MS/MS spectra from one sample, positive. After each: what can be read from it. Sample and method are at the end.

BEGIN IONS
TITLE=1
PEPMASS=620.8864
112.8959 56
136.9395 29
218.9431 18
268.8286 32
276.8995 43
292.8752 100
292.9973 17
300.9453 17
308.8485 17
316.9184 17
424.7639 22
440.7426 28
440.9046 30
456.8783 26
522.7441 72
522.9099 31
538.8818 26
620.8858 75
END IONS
Likely inorganic or metal-containing ion. Estimated probability 0.80. Observed at 23 s.

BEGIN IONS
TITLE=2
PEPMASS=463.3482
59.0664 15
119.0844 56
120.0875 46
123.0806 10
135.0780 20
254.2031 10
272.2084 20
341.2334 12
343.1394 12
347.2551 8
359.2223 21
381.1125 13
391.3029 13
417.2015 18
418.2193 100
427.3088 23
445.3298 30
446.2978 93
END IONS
Unknown. Observed at 38 s.

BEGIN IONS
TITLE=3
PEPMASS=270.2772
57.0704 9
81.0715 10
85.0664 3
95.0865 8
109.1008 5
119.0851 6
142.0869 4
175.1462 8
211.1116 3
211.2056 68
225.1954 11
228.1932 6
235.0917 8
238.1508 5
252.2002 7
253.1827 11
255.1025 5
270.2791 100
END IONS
Tentative formulas, best first: C17H36NO+ (score 0.20, explains 37%). Neutral losses: C3H9N to 211.2056. By mass alone: 57.0704 C4H9+. Observed at 40 s.

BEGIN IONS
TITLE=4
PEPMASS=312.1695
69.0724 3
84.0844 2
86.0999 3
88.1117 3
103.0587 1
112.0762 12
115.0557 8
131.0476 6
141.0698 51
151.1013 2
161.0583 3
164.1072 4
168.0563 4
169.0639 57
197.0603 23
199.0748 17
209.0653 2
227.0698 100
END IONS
Tentative formulas, best first: C18H22N3O2+ (score 0.70, explains 79%). The first would be C18H21N3O2 as [M+H]+. Assuming C18H22N3O2+: peaks explained: 199.0748 C13H11O2+, 197.0603 C13H9O2+, 141.0698 C11H9+, 112.0762 C6H10NO+. Observed at 42 s.

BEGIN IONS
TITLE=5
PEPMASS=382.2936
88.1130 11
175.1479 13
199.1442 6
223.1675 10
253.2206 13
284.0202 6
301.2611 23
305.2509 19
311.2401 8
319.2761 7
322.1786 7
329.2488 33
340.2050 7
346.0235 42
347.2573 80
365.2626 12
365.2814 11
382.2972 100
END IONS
Tentative composition C22H40NO4+. Estimated probability 0.80. Observed at 43 s.
Peaks: 88.1130 C5H14N+; 175.1479 C13H19+; 329.2488 C22H33O2+ (loss of 2 H2O + NH3); 347.2573 C22H35O3+ (loss of H2O + NH3); 382.2972 C22H40NO4+ (precursor)

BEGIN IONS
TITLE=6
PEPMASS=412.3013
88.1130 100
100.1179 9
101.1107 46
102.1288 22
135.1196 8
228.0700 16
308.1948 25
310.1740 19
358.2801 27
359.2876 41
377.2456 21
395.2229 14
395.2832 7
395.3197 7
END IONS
By mass alone: 102.1288 C6H16N+, 88.1130 C5H14N+. Observed at 43 s.

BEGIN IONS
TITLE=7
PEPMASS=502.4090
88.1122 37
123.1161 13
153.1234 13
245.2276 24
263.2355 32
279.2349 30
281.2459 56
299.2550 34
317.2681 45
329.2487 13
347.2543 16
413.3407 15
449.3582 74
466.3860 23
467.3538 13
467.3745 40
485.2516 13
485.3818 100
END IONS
Neutral losses: NH3 to 485.3818, H2O + NH3 to 467.3745. By mass alone: 88.1122 C5H14N+. Observed at 57 s.

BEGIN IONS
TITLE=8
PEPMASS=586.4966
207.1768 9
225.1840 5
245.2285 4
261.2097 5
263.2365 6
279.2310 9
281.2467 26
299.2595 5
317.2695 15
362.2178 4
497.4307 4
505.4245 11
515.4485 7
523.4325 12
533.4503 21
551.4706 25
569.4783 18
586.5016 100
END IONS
Not annotated. Observed at 120 s.

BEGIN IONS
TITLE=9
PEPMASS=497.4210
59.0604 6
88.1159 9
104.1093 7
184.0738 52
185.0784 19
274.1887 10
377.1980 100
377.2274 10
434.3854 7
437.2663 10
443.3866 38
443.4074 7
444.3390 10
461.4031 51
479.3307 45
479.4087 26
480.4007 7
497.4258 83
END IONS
Neutral losses: 2 H2O to 461.4031. By mass alone: 59.0604 C2H7N2+. Observed at 127 s.

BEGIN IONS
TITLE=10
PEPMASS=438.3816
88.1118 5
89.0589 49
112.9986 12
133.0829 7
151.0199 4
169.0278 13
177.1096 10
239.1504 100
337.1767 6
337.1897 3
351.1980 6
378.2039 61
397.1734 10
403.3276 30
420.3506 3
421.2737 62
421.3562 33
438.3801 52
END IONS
Ion C23H52NO6+, likely [M+NH4]+ of C23H48O6; structure open. Observed at 137 s.

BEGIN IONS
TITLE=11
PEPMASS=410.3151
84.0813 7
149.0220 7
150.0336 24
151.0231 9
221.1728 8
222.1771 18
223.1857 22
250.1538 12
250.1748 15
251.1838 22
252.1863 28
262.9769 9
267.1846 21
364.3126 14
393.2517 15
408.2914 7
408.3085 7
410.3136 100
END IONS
Neutral losses: CH2O2 to 364.3126. By mass alone: 84.0813 C5H10N+. Observed at 178 s.

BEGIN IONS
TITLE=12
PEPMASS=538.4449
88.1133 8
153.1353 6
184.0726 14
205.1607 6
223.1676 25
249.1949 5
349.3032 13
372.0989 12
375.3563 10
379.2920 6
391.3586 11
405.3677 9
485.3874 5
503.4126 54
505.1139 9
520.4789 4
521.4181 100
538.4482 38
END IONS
Neutral losses: NH3 to 521.4181. By mass alone: 88.1133 C5H14N+. Observed at 179 s.

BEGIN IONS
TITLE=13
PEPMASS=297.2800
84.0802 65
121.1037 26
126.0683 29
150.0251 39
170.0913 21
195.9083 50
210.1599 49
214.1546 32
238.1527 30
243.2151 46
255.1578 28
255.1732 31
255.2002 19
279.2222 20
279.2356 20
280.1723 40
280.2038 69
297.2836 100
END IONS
By mass alone: 84.0802 C5H10N+. Observed at 188 s.

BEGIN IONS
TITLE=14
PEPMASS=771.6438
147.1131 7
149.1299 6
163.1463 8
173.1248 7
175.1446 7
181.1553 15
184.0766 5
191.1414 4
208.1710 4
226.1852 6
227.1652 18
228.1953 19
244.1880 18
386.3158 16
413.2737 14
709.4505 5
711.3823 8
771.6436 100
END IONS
By mass alone: 147.1131 C6H15N2O2+. Observed at 197 s.

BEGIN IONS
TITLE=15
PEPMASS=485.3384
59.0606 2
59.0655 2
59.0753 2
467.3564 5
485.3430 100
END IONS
Ion formula C29H50KO3+; adduct and structure open. This ion alone may not settle the call. Observed at 325 s.

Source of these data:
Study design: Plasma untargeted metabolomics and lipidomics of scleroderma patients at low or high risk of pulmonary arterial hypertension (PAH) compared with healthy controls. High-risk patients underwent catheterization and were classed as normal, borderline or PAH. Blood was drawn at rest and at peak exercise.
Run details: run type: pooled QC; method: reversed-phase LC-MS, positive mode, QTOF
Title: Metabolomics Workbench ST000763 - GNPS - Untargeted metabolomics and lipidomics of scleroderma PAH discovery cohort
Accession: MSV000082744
